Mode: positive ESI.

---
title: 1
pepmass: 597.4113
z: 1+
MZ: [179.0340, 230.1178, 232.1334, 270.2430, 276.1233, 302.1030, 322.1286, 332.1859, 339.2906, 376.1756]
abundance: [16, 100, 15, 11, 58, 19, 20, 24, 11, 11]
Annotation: Best ion formula, uncertain: C35H58NaO6+. Another ion of the same compound would help confirm this. Much of the strong signal is not assigned to this ion. Eluted at 411 s.

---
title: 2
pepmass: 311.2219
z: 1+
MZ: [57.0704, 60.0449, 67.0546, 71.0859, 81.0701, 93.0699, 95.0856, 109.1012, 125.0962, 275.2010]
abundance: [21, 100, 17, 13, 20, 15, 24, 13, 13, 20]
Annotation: Composition C18H31O4+; not identified further. (p = 1.00). Eluted at 411 s.
Peak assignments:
- 275.2010 = C18H27O2+ (loss of 2 H2O)
- 125.0962 = C8H13O+
- 109.1012 = C8H13+
- 95.0856 = C7H11+
- 93.0699 = C7H9+
- 81.0701 = C6H9+
- 71.0859 = C5H11+
- 67.0546 = C5H7+
- 57.0704 = C4H9+

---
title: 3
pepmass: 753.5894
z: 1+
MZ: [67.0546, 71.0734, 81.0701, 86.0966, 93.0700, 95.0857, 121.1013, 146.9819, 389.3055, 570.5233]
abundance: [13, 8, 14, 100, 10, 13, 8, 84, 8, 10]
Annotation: A weak lead: SM 36:1;O2, C41H83N2O6P, [M+Na]+. (p = 0.54). Eluted at 412 s.
Peak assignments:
- 146.9819 = C2H5NaO4P+
- 121.1013 = C9H13+
- 95.0857 = C7H11+
- 93.0700 = C7H9+
- 86.0966 = C5H12N+
- 81.0701 = C6H9+
- 67.0546 = C5H7+

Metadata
Sample origin: Homo sapiens
MS platform: Q Exactive
Material: human milk
Tags: Human milk, Breastmilk
